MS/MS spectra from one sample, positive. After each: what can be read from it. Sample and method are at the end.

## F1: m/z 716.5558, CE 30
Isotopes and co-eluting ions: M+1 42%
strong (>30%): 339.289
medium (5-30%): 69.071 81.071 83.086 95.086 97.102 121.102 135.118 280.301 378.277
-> Ion formula probably C40H79NO7P+. This scan alone may not settle the call. (p = 0.86). RT = 3.0 min.
Fragment ions: 69.071: C5H9+; 81.071: C6H9+; 83.086: C6H11+; 95.086: C7H11+; 97.102: C7H13+; 121.102: C9H13+; 135.118: C10H15+; 280.301: C19H38N+; 378.277: C19H41NO4P+

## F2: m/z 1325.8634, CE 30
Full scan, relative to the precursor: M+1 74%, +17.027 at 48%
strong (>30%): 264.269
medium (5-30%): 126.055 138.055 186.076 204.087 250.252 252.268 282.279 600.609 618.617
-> [M+H]+ of C67H124N2O23; a weak lead is GA1 d18:1/23:0, CCCCCCCCCCCCCC=CC(O)C(COC1OC(CO)C(OC2OC(CO)C(OC3OC(CO)C(O)C(OC4OC(CO)C(O)C(O)C4O)C3NC(C)=O)C(O)C2O)C(O)C1O)NC(=O)CCCCCCCCCCCCCCCCCCCCCC or something close to it. (p = 0.52). RT = 3.0 min.
Ranked candidates for C67H124N2O23 [M+H]+: Gb4Cer d18:1/23:0, CCCCCCCCCCCCCC=CC(O)C(COC1OC(CO)C(OC2OC(CO)C(OC3OC(CO)C(O)C(OC4OC(CO)C(O)C(O)C4NC(C)=O)C3O)C(O)C2O)C(O)C1O)NC(=O)CCCCCCCCCCCCCCCCCCCCCC (18%); iGb4Cer d18:1/23:0, CCCCCCCCCCCCCC=CC(O)C(COC1OC(CO)C(OC2OC(CO)C(O)C(OC3OC(CO)C(O)C(OC4OC(CO)C(O)C(O)C4NC(C)=O)C3O)C2O)C(O)C1O)NC(=O)CCCCCCCCCCCCCCCCCCCCCC (15%); GA1 d18:1/23:0, CCCCCCCCCCCCCC=CC(O)C(COC1OC(CO)C(OC2OC(CO)C(OC3OC(CO)C(O)C(OC4OC(CO)C(O)C(O)C4O)C3NC(C)=O)C(O)C2O)C(O)C1O)NC(=O)CCCCCCCCCCCCCCCCCCCCCC (4%); not listed (63%)
Fragment ions: 126.055: C6H8NO2+; 138.055: C7H8NO2+; 186.076: C8H12NO4+; 204.087: C8H14NO5+; 264.269: C18H34N+

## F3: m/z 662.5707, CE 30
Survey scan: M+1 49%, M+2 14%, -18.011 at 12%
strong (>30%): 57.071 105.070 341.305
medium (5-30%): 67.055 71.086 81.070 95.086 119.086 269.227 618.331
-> Ion formula C41H76NO5+; adduct and structure open. Class: Glycerolipids. This scan alone may not settle the call. (p = 0.98). RT = 3.2 min.
Fragment ions: 57.071: C4H9+; 67.055: C5H7+; 71.086: C5H11+; 81.070: C6H9+; 95.086: C7H11+; 105.070: C8H9+; 119.086: C9H11+; 269.227: C20H29+

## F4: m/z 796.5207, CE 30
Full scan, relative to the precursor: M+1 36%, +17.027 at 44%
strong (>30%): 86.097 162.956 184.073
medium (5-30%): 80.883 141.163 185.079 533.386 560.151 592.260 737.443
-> Probably PC 34:2, C42H80NO8P, as [M+K]+. Another ion of the same compound would help confirm this. (p = 0.89). RT = 2.8 min.
Fragment ions: 86.097: C5H12N+; 162.956: C2H5KO4P+; 184.073: C9H12O4+•

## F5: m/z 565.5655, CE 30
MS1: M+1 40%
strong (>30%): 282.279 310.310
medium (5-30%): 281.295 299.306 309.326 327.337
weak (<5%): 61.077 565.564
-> Ion formula C36H73N2O2+; adduct and structure open. Class: Fatty Acyls. (p = 1.00). RT = 3.1 min.
Fragment ions: 281.295: C18H37N2+; 282.279: C18H36NO+; 299.306: C18H39N2O+; 309.326: C20H41N2+; 327.337: C20H43N2O+; 565.564: precursor

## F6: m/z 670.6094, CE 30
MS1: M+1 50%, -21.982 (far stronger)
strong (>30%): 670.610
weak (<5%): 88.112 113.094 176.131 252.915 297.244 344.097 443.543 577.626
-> Ion formula C42H81NNaO3+; adduct and structure open. Another ion of the same compound would help confirm this. RT = 3.2 min

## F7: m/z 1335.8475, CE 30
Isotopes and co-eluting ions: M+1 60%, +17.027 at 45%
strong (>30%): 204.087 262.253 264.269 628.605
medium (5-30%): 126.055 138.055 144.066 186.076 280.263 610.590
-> C68H123N2O23+; most likely C68H122N2O23 as [M+H]+. No structure assigned. Class: Sphingolipids. (p = 0.74). RT = 2.9 min.
Fragment ions: 126.055: C6H8NO2+; 138.055: C7H8NO2+; 144.066: C6H10NO3+; 204.087: C8H14NO5+; 262.253: C18H32N+; 264.269: C18H34N+

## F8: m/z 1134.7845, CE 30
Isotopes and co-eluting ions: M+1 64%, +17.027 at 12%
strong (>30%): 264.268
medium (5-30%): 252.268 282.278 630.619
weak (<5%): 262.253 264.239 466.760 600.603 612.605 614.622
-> Ion formula C60H112NO18+; adduct and structure open. RT = 3.0 min

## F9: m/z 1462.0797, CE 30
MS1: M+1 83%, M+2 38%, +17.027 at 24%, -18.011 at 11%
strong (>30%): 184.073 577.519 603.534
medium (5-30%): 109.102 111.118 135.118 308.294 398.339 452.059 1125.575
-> Ion formula C78H156N2NaO16P2+; adduct and structure open. Another ion of the same compound would help confirm this. Some main peaks are unassigned, so the spectrum may be mixed. RT = 2.9 min

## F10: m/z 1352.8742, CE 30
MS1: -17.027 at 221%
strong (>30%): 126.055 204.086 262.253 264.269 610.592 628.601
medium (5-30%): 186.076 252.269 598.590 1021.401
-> [M+H]+ of C68H125N3O23; a weak lead is CCCCCCCCCCCCCC=CC(O)C(COC1OC(CO)C(OC2OC(CO)C(OC3OC(CO)C(O)C(O)C3NC(C)=O)C(OC3OC(CO)C(O)C(O)C3NC(C)=O)C2O)C(O)C1O)NC(=O)CCCCCCCCCCCCCCCCCCCCC or something close to it. (p = 0.52). RT = 2.9 min.
Fragment ions: 126.055: C6H8NO2+; 186.076: C8H12NO4+; 252.269: C17H34N+; 262.253: C18H32N+; 264.269: C18H34N+

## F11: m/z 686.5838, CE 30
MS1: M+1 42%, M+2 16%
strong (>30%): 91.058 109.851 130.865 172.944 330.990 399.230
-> Ion formula probably C42H81KNO3+. Another ion of the same compound would help confirm this. Some main peaks are unassigned, so the spectrum may be mixed. RT = 3.3 min

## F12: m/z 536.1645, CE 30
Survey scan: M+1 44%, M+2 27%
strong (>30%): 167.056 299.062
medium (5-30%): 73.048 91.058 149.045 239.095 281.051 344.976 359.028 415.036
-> Reads as siloxane background ion. (p = 0.95). RT = 2.9 min

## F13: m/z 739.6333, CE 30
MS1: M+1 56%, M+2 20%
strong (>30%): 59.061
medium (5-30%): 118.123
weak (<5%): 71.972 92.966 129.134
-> Ion formula probably C47H83N2O4+. Another ion of the same compound would help confirm this. (p = 0.77). RT = 3.2 min.
Fragment ions: 59.061: C2H7N2+; 118.123: C6H16NO+

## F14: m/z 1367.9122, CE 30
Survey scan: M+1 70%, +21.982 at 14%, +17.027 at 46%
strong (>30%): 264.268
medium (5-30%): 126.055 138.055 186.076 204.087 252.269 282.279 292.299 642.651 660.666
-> Ion formula probably C70H131N2O23+. Another ion of the same compound would help confirm this. RT = 3.2 min

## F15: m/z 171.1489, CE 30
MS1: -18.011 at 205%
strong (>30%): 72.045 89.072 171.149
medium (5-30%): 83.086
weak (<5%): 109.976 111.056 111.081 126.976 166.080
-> C9H19N2O+; most likely C9H18N2O as [M+H]+. No structure assigned. (p = 0.89). RT = 3.2 min.
Ranked candidates for C9H18N2O [M+H]+: 3-Cyclohexyl-1,1-dimethylurea, CN(C)C(=O)NC1CCCCC1 (28%); not listed (72%)
Fragment ions: 72.045: C3H6NO+ loss of C6H13N; 83.086: C6H11+ loss of C3H8N2O; 89.072: C3H9N2O+ loss of C6H10; 111.081: C7H11O+ loss of C2H8N2; 171.149: precursor

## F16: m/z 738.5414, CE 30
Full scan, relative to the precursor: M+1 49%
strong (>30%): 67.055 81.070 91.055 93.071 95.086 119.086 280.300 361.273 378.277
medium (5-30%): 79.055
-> Ion formula probably C42H77NO7P+. Class: Glycerophospholipids. (p = 0.89). RT = 2.9 min.
Fragment ions: 67.055: C5H7+; 79.055: C6H7+; 81.070: C6H9+; 91.055: C7H7+; 93.071: C7H9+; 95.086: C7H11+; 119.086: C9H11+; 280.300: C19H38N+; 378.277: C19H41NO4P+

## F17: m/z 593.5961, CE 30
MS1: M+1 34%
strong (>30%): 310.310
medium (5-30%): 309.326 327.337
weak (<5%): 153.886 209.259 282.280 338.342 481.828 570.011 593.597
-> Likely CCCCCCCCCCCCCCCCCC(=O)NCCNC(=O)CCCCCCCCCCCCCCCCC or a close isomer (C38H76N2O2, [M+H]+). (p = 0.75). RT = 3.2 min.
Ranked candidates for C38H76N2O2 [M+H]+: CCCCCCCCCCCCCCCCCC(=O)NCCNC(=O)CCCCCCCCCCCCCCCCC (75%); not listed (25%)
Fragment ions: 309.326: C20H41N2+; 310.310: C20H40NO+; 327.337: C20H43N2O+; 593.597: precursor

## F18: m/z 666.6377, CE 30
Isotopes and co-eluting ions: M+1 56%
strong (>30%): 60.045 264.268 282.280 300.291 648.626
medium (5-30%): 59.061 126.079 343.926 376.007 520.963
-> Ion formula C42H84NO4+; adduct and structure open. Another ion of the same compound would help confirm this. RT = 3.2 min

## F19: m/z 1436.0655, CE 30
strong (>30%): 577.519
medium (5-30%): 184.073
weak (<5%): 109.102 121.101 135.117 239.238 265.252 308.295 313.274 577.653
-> Ion formula probably C78H153N2O16P2+. Another ion of the same compound would help confirm this. Some main peaks are unassigned, so the spectrum may be mixed. RT = 2.9 min

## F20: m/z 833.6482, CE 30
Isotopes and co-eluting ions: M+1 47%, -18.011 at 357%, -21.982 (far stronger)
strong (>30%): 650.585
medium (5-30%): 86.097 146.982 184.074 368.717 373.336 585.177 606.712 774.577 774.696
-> Ion formula C47H91N2NaO6P+; adduct and structure open. RT = 3.0 min

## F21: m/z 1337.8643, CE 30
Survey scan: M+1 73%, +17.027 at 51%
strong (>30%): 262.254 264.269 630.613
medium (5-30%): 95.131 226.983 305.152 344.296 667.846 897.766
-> C68H125N2O23+; most likely C68H124N2O23 as [M+H]+. No structure assigned. (p = 0.72). RT = 3.0 min.
Ranked candidates for C68H124N2O23 [M+H]+: Gb4Cer d18:1/24:1, CCCCCCCCC=CCCCCCCCCCCCCCC(=O)NC(COC1OC(CO)C(OC2OC(CO)C(OC3OC(CO)C(O)C(OC4OC(CO)C(O)C(O)C4NC(C)=O)C3O)C(O)C2O)C(O)C1O)C(O)C=CCCCCCCCCCCCCC (30%); GA1 d18:1/24:1, CCCCCCCCC=CCCCCCCCCCCCCCC(=O)NC(COC1OC(CO)C(OC2OC(CO)C(OC3OC(CO)C(O)C(OC4OC(CO)C(O)C(O)C4O)C3NC(C)=O)C(O)C2O)C(O)C1O)C(O)C=CCCCCCCCCCCCCC (6%); iGb4Cer d18:1/24:1, CCCCCCCCC=CCCCCCCCCCCCCCC(=O)NC(COC1OC(CO)C(OC2OC(CO)C(O)C(OC3OC(CO)C(O)C(OC4OC(CO)C(O)C(O)C4NC(C)=O)C3O)C2O)C(O)C1O)C(O)C=CCCCCCCCCCCCCC (6%); GA1 d20:0/22:2, CCCCCC=CCC=CCCCCCCCCCCCC(=O)NC(COC1OC(CO)C(OC2OC(CO)C(OC3OC(CO)C(O)C(OC4OC(CO)C(O)C(O)C4O)C3NC(C)=O)C(O)C2O)C(O)C1O)C(O)CCCCCCCCCCCCCCCCC (3%); not listed (55%)
Fragment ions: 262.254: C18H32N+; 264.269: C18H34N+; 305.152: C16H21N2O4+; 344.296: C23H38NO+

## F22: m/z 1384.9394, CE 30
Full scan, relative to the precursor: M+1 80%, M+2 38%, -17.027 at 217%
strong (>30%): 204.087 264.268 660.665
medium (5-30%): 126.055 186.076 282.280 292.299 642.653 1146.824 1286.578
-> Ion formula probably C70H134N3O23+. RT = 3.2 min

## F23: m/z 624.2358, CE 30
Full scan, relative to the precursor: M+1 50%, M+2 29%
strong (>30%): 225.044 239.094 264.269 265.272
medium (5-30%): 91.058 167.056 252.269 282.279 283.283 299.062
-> Reads as siloxane background ion. This scan alone may not settle the call. (p = 0.93). RT = 3.2 min

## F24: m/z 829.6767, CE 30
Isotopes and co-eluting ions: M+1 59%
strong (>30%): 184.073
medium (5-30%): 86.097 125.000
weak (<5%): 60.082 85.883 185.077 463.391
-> Ion formula probably C47H94N2O7P+. (p = 0.64). RT = 2.9 min.
Fragment ions: 86.097: C5H12N+; 125.000: C2H6O4P+; 184.073: C5H15NO4P+

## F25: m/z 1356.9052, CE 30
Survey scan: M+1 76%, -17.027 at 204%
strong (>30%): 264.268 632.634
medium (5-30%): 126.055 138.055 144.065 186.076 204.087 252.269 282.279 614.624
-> [M+NH4]+ of C68H126N2O23; a weak lead is CCCCCCCCCCCCCC=CC(O)C(COC1OC(CO)C(OC2OC(CO)C(O)C(OC3OC(CO)C(OC4OC(CO)C(O)C(O)C4O)C(O)C3NC(C)=O)C2O)C(O)C1O)NC(=O)CCCCCCCCCCCCCCCCCCCCCCC or something close to it. (p = 0.52). RT = 3.1 min.
Fragment ions: 126.055: C6H8NO2+; 138.055: C7H8NO2+; 144.065: C6H10NO3+; 186.076: C8H12NO4+; 204.087: C8H14NO5+; 252.269: C17H34N+; 264.268: C18H34N+; 282.279: C18H36NO+

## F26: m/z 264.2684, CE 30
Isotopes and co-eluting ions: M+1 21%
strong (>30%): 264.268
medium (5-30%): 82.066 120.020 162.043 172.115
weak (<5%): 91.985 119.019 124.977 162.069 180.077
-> Ion formula probably C18H34N+. Possibly formed in the source. RT = 3.3 min

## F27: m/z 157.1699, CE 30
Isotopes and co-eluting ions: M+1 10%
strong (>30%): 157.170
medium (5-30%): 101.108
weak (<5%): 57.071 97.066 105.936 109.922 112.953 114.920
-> Ion formula C9H21N2+; adduct and structure open. RT = 3.3 min

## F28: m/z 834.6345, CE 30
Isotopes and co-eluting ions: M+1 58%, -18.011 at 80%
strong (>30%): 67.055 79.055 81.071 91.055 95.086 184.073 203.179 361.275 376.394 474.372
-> Ion formula probably C49H89NO7P+. (p = 0.80). RT = 3.2 min.
Fragment ions: 67.055: C5H7+; 79.055: C6H7+; 81.071: C6H9+; 91.055: C7H7+; 95.086: C7H11+; 184.073: C5H15NO4P+; 203.179: C15H23+; 361.275: C23H37O3+; 376.394: C26H50N+; 474.372: C26H53NO4P+

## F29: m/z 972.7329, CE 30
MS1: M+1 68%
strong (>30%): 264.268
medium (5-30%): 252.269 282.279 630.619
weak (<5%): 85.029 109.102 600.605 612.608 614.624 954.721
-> Ion formula C54H102NO13+; adduct and structure open. RT = 3.1 min

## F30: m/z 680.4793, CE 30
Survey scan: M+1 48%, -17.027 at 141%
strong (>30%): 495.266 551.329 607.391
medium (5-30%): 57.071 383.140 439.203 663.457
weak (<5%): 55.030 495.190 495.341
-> Likely Tris(2,4-di-tert-butylphenyl)phosphate, CC(C)(C)c1ccc(OP(=O)(Oc2ccc(C(C)(C)C)cc2C(C)(C)C)Oc2ccc(C(C)(C)C)cc2C(C)(C)C)c(C(C)(C)C)c1 (C42H63O4P, [M+NH4]+). (p = 0.84). RT = 3.0 min.
Ranked candidates for C42H63O4P [M+NH4]+: Tris(2,4-di-tert-butylphenyl)phosphate, CC(C)(C)c1ccc(OP(=O)(Oc2ccc(C(C)(C)C)cc2C(C)(C)C)Oc2ccc(C(C)(C)C)cc2C(C)(C)C)c(C(C)(C)C)c1 (84%); not listed (16%)
Fragment ions: 57.071: C4H9+; 383.140: C22H24O4P+; 495.266: C30H40O4P+; 551.329: C34H48O4P+; 607.391: C38H56O4P+ loss of C4H11N; 663.457: C42H64O4P+ loss of NH3

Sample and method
Organism or sample type: Homo sapiens
MS platform: Thermo Q Exactive Orbitrap
Sample metadata: method: reversed-phase C18, positive mode; clinical group: MSUD after liver transplant; extract: methanol; material: whole blood; disease state: MSUD with transplant; sample source: Whole blood
Project: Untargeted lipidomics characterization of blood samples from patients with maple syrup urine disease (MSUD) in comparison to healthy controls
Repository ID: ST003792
